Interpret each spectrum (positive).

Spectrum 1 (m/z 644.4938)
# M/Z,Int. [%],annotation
644.494,100,C32H70NO11+ (precursor)
627.467,9,C32H67O11+ (NH3 lost)
627.283,6,
584.310,3,
540.235,5,
522.250,2,
459.279,17,C20H43O11+ (C12H27N lost)
437.215,5,
133.087,3,C6H13O3+
89.061,2,C4H9O2+
-> C32H70NO11+; most likely C32H66O11 as [M+NH4]+. No structure assigned. Likely class: Organooxygen compounds. A better scan would help confirm this. Retention time: 97 s.
Chance of each structure for C32H66O11 [M+NH4]+: 28% CCCCCCCCCCCCOCCOCCOCCOCCOCCOCCOCCOCCOCCOCCO | 72% something else

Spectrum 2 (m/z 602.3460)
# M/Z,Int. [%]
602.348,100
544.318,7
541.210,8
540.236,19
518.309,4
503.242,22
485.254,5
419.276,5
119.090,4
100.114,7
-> Best ion formula, uncertain: C28H54NNaO9P+. A better scan would help confirm this. Retention time: 99 s.

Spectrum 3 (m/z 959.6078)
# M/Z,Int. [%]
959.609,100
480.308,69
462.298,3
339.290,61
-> Best ion formula, uncertain: C46H93N2O14P2+. Likely class: Glycerophospholipids. Retention time: 102 s.

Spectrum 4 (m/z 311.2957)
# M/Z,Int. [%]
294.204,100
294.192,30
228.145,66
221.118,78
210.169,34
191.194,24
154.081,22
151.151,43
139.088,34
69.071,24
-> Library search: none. No confident formula. Small ions: 69.071 C5H9+. Retention time: 108 s.

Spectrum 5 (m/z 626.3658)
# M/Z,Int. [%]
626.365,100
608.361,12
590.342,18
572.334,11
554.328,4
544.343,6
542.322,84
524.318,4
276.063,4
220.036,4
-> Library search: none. No confident formula. Neutral losses: H2O to 608.361, 3 H2O to 572.334. Retention time: 110 s.

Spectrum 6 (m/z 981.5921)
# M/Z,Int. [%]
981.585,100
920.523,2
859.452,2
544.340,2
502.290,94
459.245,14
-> Best ion formula, uncertain: C46H92N2NaO14P2+. This ion alone may not settle the call. Retention time: 110 s.

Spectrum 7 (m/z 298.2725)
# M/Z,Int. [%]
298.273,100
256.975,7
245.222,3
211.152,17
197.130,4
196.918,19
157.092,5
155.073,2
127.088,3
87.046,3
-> Best ion formula, uncertain: C18H36NO2+. A better scan would help confirm this. Retention time: 110 s.

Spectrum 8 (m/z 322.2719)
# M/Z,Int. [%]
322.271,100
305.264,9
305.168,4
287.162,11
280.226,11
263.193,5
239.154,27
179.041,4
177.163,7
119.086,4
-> Composition C20H36NO2+; not identified further. A better scan would help confirm this. Retention time: 111 s.

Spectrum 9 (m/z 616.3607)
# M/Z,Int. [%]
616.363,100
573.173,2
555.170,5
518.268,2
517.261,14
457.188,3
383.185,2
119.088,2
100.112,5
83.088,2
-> Best ion formula, uncertain: C29H56NNaO9P+. A better scan would help confirm this. Retention time: 112 s.

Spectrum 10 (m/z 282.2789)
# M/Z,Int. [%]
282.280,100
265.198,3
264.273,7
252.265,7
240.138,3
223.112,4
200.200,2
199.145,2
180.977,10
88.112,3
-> Best ion formula, uncertain: C18H36NO+. Retention time: 113 s.

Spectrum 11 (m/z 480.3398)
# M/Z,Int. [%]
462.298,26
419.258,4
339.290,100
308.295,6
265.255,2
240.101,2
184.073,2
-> Likely siloxane background ion. A better scan would help confirm this. Retention time: 117 s.

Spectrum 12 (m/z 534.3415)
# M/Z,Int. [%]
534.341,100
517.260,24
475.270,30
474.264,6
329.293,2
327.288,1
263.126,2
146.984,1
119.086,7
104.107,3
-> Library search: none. No confident formula. Neutral losses: C3H9N to 475.270. Small ions: 119.086 C9H11+, 104.107 C5H14NO+. Retention time: 118 s.

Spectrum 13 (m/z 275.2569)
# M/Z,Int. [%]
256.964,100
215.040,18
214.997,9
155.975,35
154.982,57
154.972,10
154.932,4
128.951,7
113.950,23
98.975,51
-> Best ion formula, uncertain: C16H35O3+. This ion alone may not settle the call. Some main peaks are unassigned, so the spectrum may be mixed. Retention time: 118 s.

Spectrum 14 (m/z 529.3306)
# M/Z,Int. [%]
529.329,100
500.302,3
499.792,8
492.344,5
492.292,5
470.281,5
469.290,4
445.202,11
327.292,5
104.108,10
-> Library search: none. No confident formula. Small ions: 104.108 C5H14NO+. Retention time: 119 s.

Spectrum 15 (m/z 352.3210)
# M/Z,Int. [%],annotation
352.320,100,C22H42NO2+ (precursor)
337.153,3,
335.294,53,C22H39O2+ (NH3 lost)
317.280,6,
299.279,3,
279.099,6,
251.190,3,
109.102,4,C8H13+
95.087,9,C7H11+
81.075,7,
-> Composition C22H42NO2+; not identified further. A better scan would help confirm this. Retention time: 121 s.

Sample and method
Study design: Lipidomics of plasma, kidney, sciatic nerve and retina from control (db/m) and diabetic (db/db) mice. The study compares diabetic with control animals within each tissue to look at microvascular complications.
Run type: pooled QC
Project: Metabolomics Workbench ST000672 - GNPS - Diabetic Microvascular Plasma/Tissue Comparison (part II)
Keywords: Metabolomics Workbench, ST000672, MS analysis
